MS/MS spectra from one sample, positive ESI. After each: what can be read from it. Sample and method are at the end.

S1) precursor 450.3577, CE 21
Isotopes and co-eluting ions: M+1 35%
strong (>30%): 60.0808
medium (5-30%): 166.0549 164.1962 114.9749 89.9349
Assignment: Best ion formula, uncertain: C27H48NO4+. RT = 1793 s.
Peaks:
  m/z 60.0808 C3H10N+

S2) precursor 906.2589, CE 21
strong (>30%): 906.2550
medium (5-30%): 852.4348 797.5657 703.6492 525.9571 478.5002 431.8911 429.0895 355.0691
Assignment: Likely siloxane background ion. This scan alone may not settle the call. RT = 1793 s

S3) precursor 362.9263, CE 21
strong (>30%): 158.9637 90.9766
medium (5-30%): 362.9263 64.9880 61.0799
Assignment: Likely inorganic or metal-containing ion. RT = 1793 s

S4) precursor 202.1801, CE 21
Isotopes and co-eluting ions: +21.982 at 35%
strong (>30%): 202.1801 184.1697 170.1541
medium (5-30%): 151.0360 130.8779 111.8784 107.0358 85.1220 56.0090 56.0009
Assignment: Likely formula C11H23NO2 ([M+H]+, ion C11H24NO2+). RT = 1794 s

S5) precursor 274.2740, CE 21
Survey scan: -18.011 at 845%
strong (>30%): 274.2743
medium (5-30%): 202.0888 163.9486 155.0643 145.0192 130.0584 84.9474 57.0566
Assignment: Best ion formula, uncertain: C16H36NO2+. RT = 1794 s

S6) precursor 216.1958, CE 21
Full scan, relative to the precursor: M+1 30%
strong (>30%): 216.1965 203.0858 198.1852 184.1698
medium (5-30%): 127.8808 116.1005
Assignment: Likely formula C12H25NO2 ([M+H]+, ion C12H26NO2+). RT = 1795 s

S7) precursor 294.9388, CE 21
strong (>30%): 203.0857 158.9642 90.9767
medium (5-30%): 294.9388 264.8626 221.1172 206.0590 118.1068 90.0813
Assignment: Reads as salt cluster ion (C4O4F6Na3+). RT = 1795 s

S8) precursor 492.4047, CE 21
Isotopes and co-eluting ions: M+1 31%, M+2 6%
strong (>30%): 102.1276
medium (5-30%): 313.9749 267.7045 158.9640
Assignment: Best ion formula, uncertain: C30H54NO4+. RT = 1796 s.
Peaks:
  m/z 102.1276 C6H16N+

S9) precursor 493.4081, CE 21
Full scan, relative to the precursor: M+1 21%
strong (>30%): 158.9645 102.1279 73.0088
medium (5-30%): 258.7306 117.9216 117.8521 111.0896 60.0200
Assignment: Best ion formula, uncertain: C30H54NO4+. The selected precursor is its M+1 isotope peak. RT = 1796 s

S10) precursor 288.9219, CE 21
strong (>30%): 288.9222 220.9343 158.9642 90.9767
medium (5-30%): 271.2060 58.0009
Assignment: Likely inorganic or metal-containing ion. This scan alone may not settle the call. RT = 1796 s

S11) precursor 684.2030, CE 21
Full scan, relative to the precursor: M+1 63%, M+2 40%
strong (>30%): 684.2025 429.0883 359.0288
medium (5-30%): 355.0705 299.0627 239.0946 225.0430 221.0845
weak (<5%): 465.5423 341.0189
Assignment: Likely siloxane background ion. RT = 1797 s

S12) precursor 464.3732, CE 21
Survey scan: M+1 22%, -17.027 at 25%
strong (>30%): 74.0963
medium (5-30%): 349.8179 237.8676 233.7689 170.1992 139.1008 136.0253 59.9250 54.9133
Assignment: Best ion formula, uncertain: C28H50NO4+. RT = 1797 s.
Peaks:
  m/z 74.0963 C4H12N+

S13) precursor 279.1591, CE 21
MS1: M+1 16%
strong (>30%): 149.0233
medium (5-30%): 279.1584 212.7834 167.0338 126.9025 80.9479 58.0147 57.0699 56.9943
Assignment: Tentatively MEHP, CCCCC(CC)COC(=O)c1ccccc1C(=O)O (C16H22O4, [M+H]+). Class: Benzene and substituted derivatives. RT = 1798 s.
Possible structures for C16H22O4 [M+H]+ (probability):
  MEHP, CCCCC(CC)COC(=O)c1ccccc1C(=O)O: 64%
  Octyl hydrogen phthalate, CCCCCCCCOC(=O)c1ccccc1C(=O)O: 4%
  other: 32%
Peaks:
  m/z 57.0699 C4H9+
  m/z 149.0233 C8H5O3+
  m/z 167.0338 C8H7O4+
  m/z 279.1584 precursor

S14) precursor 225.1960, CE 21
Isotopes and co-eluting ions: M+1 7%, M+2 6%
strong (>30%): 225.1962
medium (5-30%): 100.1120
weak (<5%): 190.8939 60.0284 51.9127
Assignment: Best ion formula, uncertain: C13H25N2O+. RT = 1798 s.
Possible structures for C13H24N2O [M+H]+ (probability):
  Dicyclohexylurea, O=C(NC1CCCCC1)NC1CCCCC1: 36%
  other: 64%
Peaks:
  m/z 100.1120 C6H14N+
  m/z 225.1962 precursor

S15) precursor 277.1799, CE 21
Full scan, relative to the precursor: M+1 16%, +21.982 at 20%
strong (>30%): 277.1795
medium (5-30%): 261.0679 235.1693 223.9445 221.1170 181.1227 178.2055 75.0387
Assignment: Best ion formula, uncertain: C17H25O3+. RT = 1798 s.
Peaks:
  m/z 181.1227 C11H17O2+ (loss of C6H8O)
  m/z 221.1170 C13H17O3+ (loss of C4H8)
  m/z 235.1693 C15H23O2+ (loss of C2H2O)
  m/z 277.1795 precursor

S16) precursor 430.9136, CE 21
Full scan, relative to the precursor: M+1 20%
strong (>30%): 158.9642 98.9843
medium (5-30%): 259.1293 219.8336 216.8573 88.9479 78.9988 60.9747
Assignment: Likely inorganic or metal-containing ion. RT = 1798 s

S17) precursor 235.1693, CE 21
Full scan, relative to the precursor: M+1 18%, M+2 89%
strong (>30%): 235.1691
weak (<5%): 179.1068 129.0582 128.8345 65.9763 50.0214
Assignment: Best ion formula, uncertain: C15H23O2+. RT = 1799 s

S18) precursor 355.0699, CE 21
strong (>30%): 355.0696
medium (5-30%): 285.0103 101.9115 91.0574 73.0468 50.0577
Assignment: Likely siloxane background ion. This scan alone may not settle the call. RT = 1799 s

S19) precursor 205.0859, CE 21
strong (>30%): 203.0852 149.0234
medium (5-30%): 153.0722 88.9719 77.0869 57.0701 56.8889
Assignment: Best ion formula, uncertain: C12H13O3+. RT = 1799 s

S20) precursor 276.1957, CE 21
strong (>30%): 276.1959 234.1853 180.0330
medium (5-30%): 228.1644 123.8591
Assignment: Best ion formula, uncertain: C17H26NO2+. RT = 1799 s

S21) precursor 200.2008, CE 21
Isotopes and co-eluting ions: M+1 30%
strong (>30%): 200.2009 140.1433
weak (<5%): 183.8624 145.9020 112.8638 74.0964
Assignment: Likely formula C12H25NO ([M+H]+, ion C12H26NO+). RT = 1800 s.
Peaks:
  m/z 74.0964 C4H12N+
  m/z 140.1433 C9H18N+ (loss of C3H8O)
  m/z 200.2009 precursor

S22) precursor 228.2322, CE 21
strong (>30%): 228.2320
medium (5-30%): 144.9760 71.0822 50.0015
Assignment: Best ion formula, uncertain: C14H30NO+. RT = 1800 s

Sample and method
Species: Homo sapiens; human cytomegalovirus
Instrument: Thermo Orbitrap Exploris 240
Time: 72 hours post infection
Method: positive mode, reversed phase C18
Strain: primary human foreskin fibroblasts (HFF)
Material: cultured primary fibroblast cells
Treatment: HCMV infection with vehicle (water)
This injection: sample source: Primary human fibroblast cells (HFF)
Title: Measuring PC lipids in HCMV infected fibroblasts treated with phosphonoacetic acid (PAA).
